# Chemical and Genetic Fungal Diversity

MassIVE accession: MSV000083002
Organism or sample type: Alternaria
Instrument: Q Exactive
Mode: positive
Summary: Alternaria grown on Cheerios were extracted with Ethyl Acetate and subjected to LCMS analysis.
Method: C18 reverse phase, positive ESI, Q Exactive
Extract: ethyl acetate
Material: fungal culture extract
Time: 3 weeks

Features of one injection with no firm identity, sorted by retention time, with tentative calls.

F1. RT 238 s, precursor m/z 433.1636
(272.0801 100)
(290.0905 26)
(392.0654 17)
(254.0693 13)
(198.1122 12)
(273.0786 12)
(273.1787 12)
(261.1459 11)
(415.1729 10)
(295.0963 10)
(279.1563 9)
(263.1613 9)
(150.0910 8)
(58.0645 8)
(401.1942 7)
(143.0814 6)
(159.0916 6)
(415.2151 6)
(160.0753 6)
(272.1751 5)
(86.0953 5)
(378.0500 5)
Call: Fragments with one fitting formula: 159.0916 C10H11N2+, 150.0910 C9H12NO+, 143.0814 C6H11N2O2+, 58.0645 C3H8N+. No confident formula. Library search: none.

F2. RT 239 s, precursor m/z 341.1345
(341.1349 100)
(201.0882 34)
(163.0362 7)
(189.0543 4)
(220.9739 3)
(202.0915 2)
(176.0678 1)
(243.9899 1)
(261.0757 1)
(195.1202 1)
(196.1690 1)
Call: Likely formula C18H22O5 ([M+Na]+, ion C18H22NaO5+). This ion alone may not settle the call. (p = 0.71).
Peak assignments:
- 341.1349 C18H22NaO5+ precursor
- 201.0882 C11H14NaO2+
- 189.0543 C11H9O3+
- 163.0362 C7H8NaO3+

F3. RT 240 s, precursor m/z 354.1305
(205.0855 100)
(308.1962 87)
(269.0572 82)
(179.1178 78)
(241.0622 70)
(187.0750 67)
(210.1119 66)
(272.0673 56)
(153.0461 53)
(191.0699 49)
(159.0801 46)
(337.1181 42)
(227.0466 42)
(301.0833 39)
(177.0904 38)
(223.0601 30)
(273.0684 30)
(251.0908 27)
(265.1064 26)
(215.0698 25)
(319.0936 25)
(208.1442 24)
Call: Reads as calcium adduct ion (CaC11H26N2O8+). (p = 0.52)

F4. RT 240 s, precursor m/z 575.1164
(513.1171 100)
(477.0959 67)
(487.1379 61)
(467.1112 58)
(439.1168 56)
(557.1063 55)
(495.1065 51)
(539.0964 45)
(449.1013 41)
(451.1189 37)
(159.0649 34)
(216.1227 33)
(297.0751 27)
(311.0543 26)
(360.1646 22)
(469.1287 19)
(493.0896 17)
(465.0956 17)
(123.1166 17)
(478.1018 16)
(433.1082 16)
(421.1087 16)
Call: Likely formula C30H22O12 ([M+H]+, ion C30H23O12+). (p = 0.81).
Peak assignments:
- 557.1063 C30H21O11+ (loss of H2O)
- 539.0964 C30H19O10+ (loss of 2 H2O)
- 513.1171 C29H21O9+ (loss of CH2O3)
- 495.1065 C29H19O8+ (loss of CH4O4)
- 493.0896 C29H17O8+ (loss of CH6O4)
- 487.1379 C28H23O8+ (loss of C2O4)
- 477.0959 C29H17O7+ (loss of CH6O5)
- 469.1287 C28H21O7+
- 467.1112 C28H19O7+
- 465.0956 C28H17O7+
- 449.1013 C28H17O6+
- 439.1168 C27H19O6+
- 311.0543 C17H11O6+
- 297.0751 C17H13O5+
- 159.0649 C7H11O4+

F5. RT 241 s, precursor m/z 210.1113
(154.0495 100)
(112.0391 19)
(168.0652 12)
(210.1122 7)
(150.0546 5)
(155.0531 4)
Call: Likely formula C11H15NO3 ([M+H]+, ion C11H16NO3+). (p = 0.88).
Peak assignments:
- 210.1122 C11H16NO3+ precursor
- 168.0652 C8H10NO3+ (loss of C3H6)
- 154.0495 C7H8NO3+ (loss of C4H8)
- 150.0546 C8H8NO2+ (loss of C3H8O)
- 112.0391 C5H6NO2+ (loss of C6H10O)

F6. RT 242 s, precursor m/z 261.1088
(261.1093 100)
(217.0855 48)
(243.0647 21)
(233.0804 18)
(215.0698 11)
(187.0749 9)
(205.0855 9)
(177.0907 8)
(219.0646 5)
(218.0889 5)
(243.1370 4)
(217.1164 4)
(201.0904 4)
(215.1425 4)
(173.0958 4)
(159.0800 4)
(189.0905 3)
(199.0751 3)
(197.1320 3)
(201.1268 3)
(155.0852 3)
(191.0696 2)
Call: Reads as calcium adduct ion (CaC7H22N2O4Na+). (p = 0.56)

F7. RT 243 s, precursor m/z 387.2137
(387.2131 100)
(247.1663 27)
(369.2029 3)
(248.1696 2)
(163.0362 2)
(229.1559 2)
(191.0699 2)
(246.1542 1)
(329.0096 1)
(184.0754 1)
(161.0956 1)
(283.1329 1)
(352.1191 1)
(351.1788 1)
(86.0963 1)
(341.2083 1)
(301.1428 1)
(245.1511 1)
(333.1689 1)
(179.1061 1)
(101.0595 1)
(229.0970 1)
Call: Likely formula C21H32O5 ([M+Na]+, ion C21H32NaO5+). (p = 0.84).
Peak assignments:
- 387.2131 C21H32NaO5+ precursor
- 369.2029 C21H30NaO4+ (loss of H2O)
- 247.1663 C14H24NaO2+
- 229.1559 C14H22NaO+
- 191.0699 C11H11O3+
- 163.0362 C7H8NaO3+
- 161.0956 C11H13O+
Chance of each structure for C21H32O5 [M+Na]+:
- BCA 2, CC(=CCCC(C)C1=CCC(C)(O)C1CC1=C(O)C(O)CCC1=O)CO (0.08)
- Talarolutin B, CC1CC(=O)C2=C(O1)OC1(C)CCC3C(C)(C)C(O)CC(O)C3(C)C1C2 (0.07)
- Tricycloalternarene 6a, CC(CCC(O)C(C)(C)O)C1=CCC2(C)OC3=C(CC12)C(=O)CCC3O (0.04)
- something else (0.81)

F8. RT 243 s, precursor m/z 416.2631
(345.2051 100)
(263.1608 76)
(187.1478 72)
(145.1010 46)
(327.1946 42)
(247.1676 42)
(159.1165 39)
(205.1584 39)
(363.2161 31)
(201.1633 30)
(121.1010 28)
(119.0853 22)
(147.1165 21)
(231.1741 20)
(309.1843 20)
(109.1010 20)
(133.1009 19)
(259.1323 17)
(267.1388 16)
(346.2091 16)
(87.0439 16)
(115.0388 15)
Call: Likely formula C21H34O7 ([M+NH4]+, ion C21H38NO7+). (p = 0.80).
Peak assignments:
- 363.2161 C21H31O5+ (loss of 2 H2O + NH3)
- 345.2051 C21H29O4+ (loss of H9NO3)
- 327.1946 C21H27O3+ (loss of H11NO4)
- 205.1584 C14H21O+
- 201.1633 C15H21+
- 187.1478 C14H19+
- 159.1165 C12H15+
- 147.1165 C11H15+
- 145.1010 C11H13+
- 133.1009 C10H13+
- 119.0853 C9H11+
- 115.0388 C5H7O3+
- 109.1010 C8H13+
- 87.0439 C4H7O2+

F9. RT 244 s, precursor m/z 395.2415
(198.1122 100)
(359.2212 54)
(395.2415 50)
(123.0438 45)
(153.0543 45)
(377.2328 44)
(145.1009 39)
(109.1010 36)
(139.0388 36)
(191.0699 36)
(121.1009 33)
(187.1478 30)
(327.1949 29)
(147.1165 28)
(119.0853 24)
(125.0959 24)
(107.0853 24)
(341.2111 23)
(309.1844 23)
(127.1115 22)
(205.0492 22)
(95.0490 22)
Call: Likely formula C22H34O6 ([M+H]+, ion C22H35O6+). Likely class: Prenol lipids. (p = 0.73).
Peak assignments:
- 395.2415 C22H35O6+ precursor
- 377.2328 C22H33O5+ (loss of H2O)
- 359.2212 C22H31O4+ (loss of 2 H2O)
- 341.2111 C22H29O3+ (loss of 3 H2O)
- 327.1949 C21H27O3+ (loss of CH8O3)
- 309.1844 C21H25O2+ (loss of CH10O4)
- 205.0492 C11H9O4+
- 191.0699 C11H11O3+
- 187.1478 C14H19+
- 153.0543 C8H9O3+
- 147.1165 C11H15+
- 145.1009 C11H13+
- 139.0388 C7H7O3+
- 127.1115 C8H15O+
- 125.0959 C8H13O+
- 123.0438 C7H7O2+
- 119.0853 C9H11+
- 109.1010 C8H13+
- 107.0853 C8H11+
- 95.0490 C6H7O+

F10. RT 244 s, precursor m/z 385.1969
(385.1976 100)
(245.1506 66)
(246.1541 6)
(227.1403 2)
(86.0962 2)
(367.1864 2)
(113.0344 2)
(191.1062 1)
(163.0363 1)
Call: Likely formula C21H30O5 ([M+Na]+, ion C21H30NaO5+). (p = 0.84).
Peak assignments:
- 385.1976 C21H30NaO5+ precursor
- 245.1506 C14H22NaO2+
Chance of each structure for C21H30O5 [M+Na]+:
- Talarolutin A, CC1CC(=O)C2=C(O1)OC1(C)CCC3C(C)(C)C(O)CC(=O)C3(C)C1C2 (0.09)
- CC1CC(=O)C2=C(O1)OC1(C)CCC3(O)C(C)(C)CCC(=O)C3(C)C1C2 (0.06)
- something else (0.85)

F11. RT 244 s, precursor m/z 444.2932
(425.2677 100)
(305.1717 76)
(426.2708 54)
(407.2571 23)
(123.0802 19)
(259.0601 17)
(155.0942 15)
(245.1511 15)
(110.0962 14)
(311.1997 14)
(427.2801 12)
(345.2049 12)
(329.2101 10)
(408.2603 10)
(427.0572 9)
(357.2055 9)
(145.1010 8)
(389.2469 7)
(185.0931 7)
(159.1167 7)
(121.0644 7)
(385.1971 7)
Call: Fragments with one fitting formula: 159.1167 C12H15+, 145.1010 C11H13+, 123.0802 C8H11O+, 121.0644 C8H9O+, 110.0962 C7H12N+. No confident formula. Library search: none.

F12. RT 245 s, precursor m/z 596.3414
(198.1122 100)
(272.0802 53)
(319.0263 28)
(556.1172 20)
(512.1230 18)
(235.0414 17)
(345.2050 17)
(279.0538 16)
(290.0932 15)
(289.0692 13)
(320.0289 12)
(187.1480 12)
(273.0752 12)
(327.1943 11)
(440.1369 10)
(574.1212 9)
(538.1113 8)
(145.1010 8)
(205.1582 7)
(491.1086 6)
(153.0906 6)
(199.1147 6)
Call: Fragments with one fitting formula: 145.1010 C11H13+. No confident formula. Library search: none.

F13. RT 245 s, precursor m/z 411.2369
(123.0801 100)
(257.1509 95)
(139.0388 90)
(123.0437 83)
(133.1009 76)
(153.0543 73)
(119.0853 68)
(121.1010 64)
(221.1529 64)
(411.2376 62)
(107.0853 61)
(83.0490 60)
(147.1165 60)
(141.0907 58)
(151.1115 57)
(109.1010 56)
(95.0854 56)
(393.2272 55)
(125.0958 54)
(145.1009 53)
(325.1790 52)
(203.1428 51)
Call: Likely formula C22H34O7 ([M+H]+, ion C22H35O7+). (p = 0.85).
Peak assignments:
- 411.2376 C22H35O7+ precursor
- 393.2272 C22H33O6+ (loss of H2O)
- 325.1790 C21H25O3+ (loss of CH10O4)
- 221.1529 C14H21O2+
- 203.1428 C14H19O+
- 153.0543 C8H9O3+
- 151.1115 C10H15O+
- 147.1165 C11H15+
- 145.1009 C11H13+
- 141.0907 C8H13O2+
- 139.0388 C7H7O3+
- 133.1009 C10H13+
- 125.0958 C8H13O+
- 123.0801 C8H11O+
- 123.0437 C7H7O2+
- 119.0853 C9H11+
- 109.1010 C8H13+
- 107.0853 C8H11+
- 95.0854 C7H11+
- 83.0490 C5H7O+

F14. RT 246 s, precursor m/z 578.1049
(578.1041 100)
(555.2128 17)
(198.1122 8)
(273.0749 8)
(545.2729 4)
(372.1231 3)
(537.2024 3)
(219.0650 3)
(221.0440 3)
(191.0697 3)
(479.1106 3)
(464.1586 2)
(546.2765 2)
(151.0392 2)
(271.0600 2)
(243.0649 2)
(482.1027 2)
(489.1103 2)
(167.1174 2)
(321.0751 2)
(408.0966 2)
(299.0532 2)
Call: Composition C30H21NNaO10+; not identified further. This ion alone may not settle the call.

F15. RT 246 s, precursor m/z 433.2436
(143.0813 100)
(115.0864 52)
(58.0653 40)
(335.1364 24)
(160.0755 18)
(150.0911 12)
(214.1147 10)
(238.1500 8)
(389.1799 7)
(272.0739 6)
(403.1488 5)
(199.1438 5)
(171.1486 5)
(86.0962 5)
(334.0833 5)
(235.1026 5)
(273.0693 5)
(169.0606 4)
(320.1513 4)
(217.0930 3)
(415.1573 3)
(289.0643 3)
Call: [M+H]+ of C22H32N4O5; a weak lead is CC(C)CC1NC(=O)C(C)N(C)C(=O)CNC(=O)C(C(O)c2ccccc2)N(C)C1=O or something close to it. (p = 0.51).
Peak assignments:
- 389.1799 C19H25N4O5+ (loss of C3H8)
- 235.1026 C7H15N4O5+
- 199.1438 C10H19N2O2+
- 171.1486 C9H19N2O+
- 169.0606 C7H9N2O3+
- 160.0755 C10H10NO+
- 150.0911 C9H12NO+
- 143.0813 C6H11N2O2+
- 115.0864 C5H11N2O+
- 86.0962 C5H12N+
- 58.0653 C3H8N+
Chance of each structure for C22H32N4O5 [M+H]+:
- CC(C)CC1NC(=O)C(C)N(C)C(=O)CNC(=O)C(C(O)c2ccccc2)N(C)C1=O (0.41)
- CC(C)CC1NC(=O)CNC(=O)C(C)N(C)C(=O)C(C(O)c2ccccc2)N(C)C1=O (0.05)
- something else (0.54)

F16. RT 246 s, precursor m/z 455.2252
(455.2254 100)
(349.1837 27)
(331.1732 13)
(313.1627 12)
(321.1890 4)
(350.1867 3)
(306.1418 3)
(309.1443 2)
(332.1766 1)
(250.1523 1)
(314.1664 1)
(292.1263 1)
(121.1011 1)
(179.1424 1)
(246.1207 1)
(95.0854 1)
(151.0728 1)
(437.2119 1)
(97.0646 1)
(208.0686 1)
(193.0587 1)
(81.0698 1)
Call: [M+Na]+ of C22H32N4O5; a weak lead is CC(C)CC1NC(=O)C(C)N(C)C(=O)CNC(=O)C(C(O)c2ccccc2)N(C)C1=O or something close to it. (p = 0.51).
Peak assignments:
- 455.2254 C22H32N4NaO5+ precursor
- 349.1837 C15H26N4NaO4+
- 331.1732 C15H24N4NaO3+
- 321.1890 C14H26N4NaO3+
- 313.1627 C15H22N4NaO2+
- 309.1443 C15H21N2O5+
- 306.1418 C13H21N3NaO4+
- 250.1523 C11H21N3NaO2+
Chance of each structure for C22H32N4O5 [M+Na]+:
- CC(C)CC1NC(=O)C(C)N(C)C(=O)CNC(=O)C(C(O)c2ccccc2)N(C)C1=O (0.51)
- something else (0.49)

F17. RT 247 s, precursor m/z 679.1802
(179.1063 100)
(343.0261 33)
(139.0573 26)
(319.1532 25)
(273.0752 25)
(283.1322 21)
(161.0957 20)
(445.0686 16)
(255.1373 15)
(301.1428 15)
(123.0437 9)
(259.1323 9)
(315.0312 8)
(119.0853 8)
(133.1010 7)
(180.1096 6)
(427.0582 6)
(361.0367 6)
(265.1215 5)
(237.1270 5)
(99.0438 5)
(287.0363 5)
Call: Fragments with one fitting formula: 133.1010 C10H13+, 123.0437 C7H7O2+, 119.0853 C9H11+, 99.0438 C5H7O2+. No confident formula. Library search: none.

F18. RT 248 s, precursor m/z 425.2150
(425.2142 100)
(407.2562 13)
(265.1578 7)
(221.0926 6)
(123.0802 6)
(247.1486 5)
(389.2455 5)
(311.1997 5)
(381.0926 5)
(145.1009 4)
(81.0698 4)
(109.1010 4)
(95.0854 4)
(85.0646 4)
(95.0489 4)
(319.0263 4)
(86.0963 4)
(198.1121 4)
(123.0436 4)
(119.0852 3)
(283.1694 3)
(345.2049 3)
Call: Fragments with one fitting formula: 145.1009 C11H13+, 123.0802 C8H11O+, 123.0436 C7H7O2+, 119.0852 C9H11+, 109.1010 C8H13+, 95.0854 C7H11+, 95.0489 C6H7O+, 86.0963 C5H12N+, 85.0646 C5H9O+, 81.0698 C6H9+. No confident formula. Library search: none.

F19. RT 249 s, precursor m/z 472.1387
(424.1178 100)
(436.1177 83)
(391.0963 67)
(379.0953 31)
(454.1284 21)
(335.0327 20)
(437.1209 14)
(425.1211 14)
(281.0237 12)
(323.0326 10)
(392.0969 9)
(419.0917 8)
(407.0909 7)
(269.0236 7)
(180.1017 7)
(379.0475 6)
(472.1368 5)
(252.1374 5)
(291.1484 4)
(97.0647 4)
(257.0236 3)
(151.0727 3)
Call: Losses from the precursor: H2O to 454.1284, 2 H2O to 436.1177. No confident formula. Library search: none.

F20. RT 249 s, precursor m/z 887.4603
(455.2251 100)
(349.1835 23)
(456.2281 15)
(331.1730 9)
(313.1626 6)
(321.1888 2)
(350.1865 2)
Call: [2M+Na]+ of C22H32N4O5; a weak lead is CC(C)CC1NC(=O)C(C)N(C)C(=O)CNC(=O)C(C(O)c2ccccc2)N(C)C1=O or something close to it. This ion alone may not settle the call. (p = 0.51)

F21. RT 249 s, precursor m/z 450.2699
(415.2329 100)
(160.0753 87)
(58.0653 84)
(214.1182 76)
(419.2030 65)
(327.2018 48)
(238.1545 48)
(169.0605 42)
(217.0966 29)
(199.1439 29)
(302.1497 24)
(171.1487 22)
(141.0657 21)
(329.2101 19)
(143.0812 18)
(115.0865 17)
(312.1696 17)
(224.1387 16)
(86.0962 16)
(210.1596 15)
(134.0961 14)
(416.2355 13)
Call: [M+NH4]+ of C22H32N4O5; a weak lead is CC(C)CC1NC(=O)C(C)N(C)C(=O)CNC(=O)C(C(O)c2ccccc2)N(C)C1=O or something close to it. (p = 0.51).
Peak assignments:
- 415.2329 C22H31N4O4+ (loss of H2O + NH3)
- 327.2018 C15H27N4O4+
- 302.1497 C16H20N3O3+
- 238.1545 C12H20N3O2+
- 224.1387 C11H18N3O2+
- 217.0966 C12H13N2O2+
- 214.1182 C9H16N3O3+
- 210.1596 C11H20N3O+
- 199.1439 C10H19N2O2+
- 171.1487 C9H19N2O+
- 169.0605 C7H9N2O3+
- 160.0753 C10H10NO+
- 143.0812 C6H11N2O2+
- 141.0657 C6H9N2O2+
- 134.0961 C9H12N+
- 115.0865 C5H11N2O+
- 86.0962 C5H12N+
- 58.0653 C3H8N+
Chance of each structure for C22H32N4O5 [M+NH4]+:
- CC(C)CC1NC(=O)C(C)N(C)C(=O)CNC(=O)C(C(O)c2ccccc2)N(C)C1=O (0.35)
- something else (0.65)

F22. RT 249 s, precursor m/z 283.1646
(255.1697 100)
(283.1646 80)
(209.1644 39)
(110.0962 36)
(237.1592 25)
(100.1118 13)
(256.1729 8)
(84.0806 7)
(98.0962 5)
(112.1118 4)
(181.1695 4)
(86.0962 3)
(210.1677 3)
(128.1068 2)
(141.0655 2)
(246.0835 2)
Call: Likely formula C14H22N2O4 ([M+H]+, ion C14H23N2O4+). (p = 0.86).
Peak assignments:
- 283.1646 C14H23N2O4+ precursor
- 255.1697 C13H23N2O3+ (loss of CO)
- 237.1592 C13H21N2O2+ (loss of CH2O2)
- 209.1644 C12H21N2O+ (loss of C2H2O3)
- 112.1118 C7H14N+
- 110.0962 C7H12N+
- 100.1118 C6H14N+
- 98.0962 C6H12N+
- 84.0806 C5H10N+
